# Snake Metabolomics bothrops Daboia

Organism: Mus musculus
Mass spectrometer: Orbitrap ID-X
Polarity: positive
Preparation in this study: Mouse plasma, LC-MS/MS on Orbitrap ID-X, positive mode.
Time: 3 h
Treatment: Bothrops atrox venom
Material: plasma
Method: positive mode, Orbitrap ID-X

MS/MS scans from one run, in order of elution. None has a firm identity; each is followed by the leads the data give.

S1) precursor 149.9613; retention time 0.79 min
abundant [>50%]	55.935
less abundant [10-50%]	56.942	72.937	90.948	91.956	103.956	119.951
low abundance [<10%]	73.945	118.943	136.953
Likely inorganic or metal-containing ion.

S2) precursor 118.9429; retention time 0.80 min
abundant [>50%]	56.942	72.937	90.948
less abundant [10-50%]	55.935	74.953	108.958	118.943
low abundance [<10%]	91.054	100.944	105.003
Likely inorganic or metal-containing ion.

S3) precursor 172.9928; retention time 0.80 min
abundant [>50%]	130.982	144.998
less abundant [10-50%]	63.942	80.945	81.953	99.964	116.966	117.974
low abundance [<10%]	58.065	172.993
Likely inorganic or metal-containing ion.

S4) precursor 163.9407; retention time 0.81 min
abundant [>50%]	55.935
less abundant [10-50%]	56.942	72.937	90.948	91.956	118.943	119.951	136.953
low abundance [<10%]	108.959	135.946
Likely inorganic or metal-containing ion.

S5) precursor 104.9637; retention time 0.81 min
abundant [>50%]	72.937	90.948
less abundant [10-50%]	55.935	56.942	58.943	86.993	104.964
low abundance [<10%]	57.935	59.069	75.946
Likely inorganic or metal-containing ion.

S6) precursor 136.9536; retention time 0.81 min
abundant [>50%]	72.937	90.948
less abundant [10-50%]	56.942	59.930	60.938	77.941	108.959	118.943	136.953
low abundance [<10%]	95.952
Likely inorganic or metal-containing ion.

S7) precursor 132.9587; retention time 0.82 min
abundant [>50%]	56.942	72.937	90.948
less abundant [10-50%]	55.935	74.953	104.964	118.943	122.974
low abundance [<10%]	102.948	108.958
Likely inorganic or metal-containing ion.

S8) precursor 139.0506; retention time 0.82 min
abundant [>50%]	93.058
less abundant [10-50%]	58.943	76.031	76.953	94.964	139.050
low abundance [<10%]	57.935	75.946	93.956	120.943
Ion C6H7N2O2+, likely [M+H]+ of C6H6N2O2; structure open.

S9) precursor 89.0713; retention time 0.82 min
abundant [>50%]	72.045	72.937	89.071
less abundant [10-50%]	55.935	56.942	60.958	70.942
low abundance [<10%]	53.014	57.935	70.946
Ion C3H9N2O+, likely [M+H]+ of C3H8N2O; structure open.

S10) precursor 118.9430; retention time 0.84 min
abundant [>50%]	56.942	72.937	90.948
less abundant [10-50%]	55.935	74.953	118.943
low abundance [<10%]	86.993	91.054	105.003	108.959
Likely inorganic or metal-containing ion.

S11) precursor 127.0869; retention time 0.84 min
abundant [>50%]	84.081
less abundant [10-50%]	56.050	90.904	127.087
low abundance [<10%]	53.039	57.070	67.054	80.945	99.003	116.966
Ion C6H11N2O+, likely [M+H]+ of C6H10N2O; structure open.
Candidates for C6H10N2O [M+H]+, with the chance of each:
  0.14 C=CC1NC(=O)NC1C (in silico)
  0.10 4-ethyl-5,6-dihydro-1H-pyrimidin-2-one, CCC1=NC(=O)NCC1
  0.06 5-ethyl-3,4-dihydro-1H-pyrimidin-2-one, CCC1=CNC(=O)NC1
  0.04 5-ethyl-4-methyl-1,3-oxazol-2-amine, CCc1oc(N)nc1C
  0.04 4-ethyl-5-methyl-1,3-oxazol-2-amine, CCc1nc(N)oc1C
  0.62 not listed
Annotated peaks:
  127.087 C6H11N2O+ precursor
  84.081 C5H10N+ (HNCO lost)
  67.054 C5H7+ (CH4N2O lost)
  57.070 C4H9+ (C2H2N2O lost)
  56.050 C3H6N+ (C3H5NO lost)
  53.039 C4H5+ (C2H6N2O lost)

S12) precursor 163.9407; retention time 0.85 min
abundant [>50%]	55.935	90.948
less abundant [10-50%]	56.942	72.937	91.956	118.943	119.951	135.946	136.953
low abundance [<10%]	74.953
Likely inorganic or metal-containing ion.

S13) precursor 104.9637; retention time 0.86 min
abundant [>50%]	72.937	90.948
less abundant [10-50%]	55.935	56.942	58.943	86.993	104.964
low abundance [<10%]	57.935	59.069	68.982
Likely inorganic or metal-containing ion.

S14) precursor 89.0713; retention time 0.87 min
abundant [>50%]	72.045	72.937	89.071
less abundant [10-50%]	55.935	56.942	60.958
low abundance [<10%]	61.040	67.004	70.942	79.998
Likely inorganic or metal-containing ion.

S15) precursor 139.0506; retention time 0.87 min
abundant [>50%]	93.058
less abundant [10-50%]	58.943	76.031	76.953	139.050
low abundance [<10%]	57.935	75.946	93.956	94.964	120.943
Ion C6H7N2O2+, likely [M+H]+ of C6H6N2O2; structure open.

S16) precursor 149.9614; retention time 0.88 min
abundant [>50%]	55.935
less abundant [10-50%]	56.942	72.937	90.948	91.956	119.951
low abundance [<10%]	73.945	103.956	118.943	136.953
Likely inorganic or metal-containing ion.

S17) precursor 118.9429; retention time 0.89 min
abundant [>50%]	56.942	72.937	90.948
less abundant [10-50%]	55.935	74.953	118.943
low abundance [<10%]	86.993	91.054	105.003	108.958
Likely inorganic or metal-containing ion.

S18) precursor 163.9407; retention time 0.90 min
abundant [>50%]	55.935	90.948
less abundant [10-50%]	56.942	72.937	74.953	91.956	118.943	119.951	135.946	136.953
Likely inorganic or metal-containing ion.

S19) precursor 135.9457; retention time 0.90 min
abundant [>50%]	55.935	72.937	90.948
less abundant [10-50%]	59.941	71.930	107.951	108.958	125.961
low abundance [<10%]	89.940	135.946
Likely inorganic or metal-containing ion.

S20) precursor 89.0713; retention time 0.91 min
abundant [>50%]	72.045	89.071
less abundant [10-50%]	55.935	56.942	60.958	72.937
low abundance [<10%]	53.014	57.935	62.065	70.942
Ion C3H9N2O+, likely [M+H]+ of C3H8N2O; structure open.

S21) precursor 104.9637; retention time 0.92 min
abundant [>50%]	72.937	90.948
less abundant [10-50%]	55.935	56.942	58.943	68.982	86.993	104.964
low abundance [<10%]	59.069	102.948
Likely inorganic or metal-containing ion.

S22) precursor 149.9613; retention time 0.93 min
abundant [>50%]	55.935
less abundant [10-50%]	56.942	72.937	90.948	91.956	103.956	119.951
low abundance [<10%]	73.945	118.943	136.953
Likely inorganic or metal-containing ion.

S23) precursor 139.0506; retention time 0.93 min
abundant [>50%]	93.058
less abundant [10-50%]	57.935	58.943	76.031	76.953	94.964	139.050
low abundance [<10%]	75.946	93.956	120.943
Ion C6H7N2O2+, likely [M+H]+ of C6H6N2O2; structure open.

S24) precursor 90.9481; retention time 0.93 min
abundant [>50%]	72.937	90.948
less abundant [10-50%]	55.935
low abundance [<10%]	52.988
Likely inorganic or metal-containing ion. A better scan would help confirm this.

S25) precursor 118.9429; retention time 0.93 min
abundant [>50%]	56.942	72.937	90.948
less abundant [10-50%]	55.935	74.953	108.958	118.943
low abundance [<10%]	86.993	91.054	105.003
Likely inorganic or metal-containing ion.

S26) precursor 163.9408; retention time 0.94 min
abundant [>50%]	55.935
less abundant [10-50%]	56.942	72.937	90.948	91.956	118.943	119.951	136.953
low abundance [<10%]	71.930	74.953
Likely inorganic or metal-containing ion.

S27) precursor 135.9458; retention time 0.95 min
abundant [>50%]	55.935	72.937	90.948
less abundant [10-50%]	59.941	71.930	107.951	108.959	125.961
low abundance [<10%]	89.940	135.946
Likely inorganic or metal-containing ion.

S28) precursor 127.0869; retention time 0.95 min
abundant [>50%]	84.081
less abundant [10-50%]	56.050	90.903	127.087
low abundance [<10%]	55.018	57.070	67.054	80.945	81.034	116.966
Ion C6H11N2O+, likely [M+H]+ of C6H10N2O; structure open.
Candidates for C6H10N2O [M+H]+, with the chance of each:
  0.14 C=CC1NC(=O)NC1C (in silico)
  0.10 4-ethyl-5,6-dihydro-1H-pyrimidin-2-one, CCC1=NC(=O)NCC1
  0.06 5-ethyl-3,4-dihydro-1H-pyrimidin-2-one, CCC1=CNC(=O)NC1
  0.04 5-ethyl-4-methyl-1,3-oxazol-2-amine, CCc1oc(N)nc1C
  0.04 4-ethyl-5-methyl-1,3-oxazol-2-amine, CCc1nc(N)oc1C
  0.62 not listed
Annotated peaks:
  127.087 C6H11N2O+ precursor
  84.081 C5H10N+ (HNCO lost)
  81.034 C5H5O+ (CH6N2 lost)
  67.054 C5H7+ (CH4N2O lost)
  57.070 C4H9+ (C2H2N2O lost)
  56.050 C3H6N+ (C3H5NO lost)
  55.018 C3H3O+ (C3H8N2 lost)

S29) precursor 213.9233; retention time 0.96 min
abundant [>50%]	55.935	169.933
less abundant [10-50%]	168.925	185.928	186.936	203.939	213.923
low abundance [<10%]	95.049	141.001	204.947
Likely inorganic or metal-containing ion.

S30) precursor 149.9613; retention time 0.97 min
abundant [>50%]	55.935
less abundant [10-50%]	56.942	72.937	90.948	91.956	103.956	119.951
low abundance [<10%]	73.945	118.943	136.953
Likely inorganic or metal-containing ion.
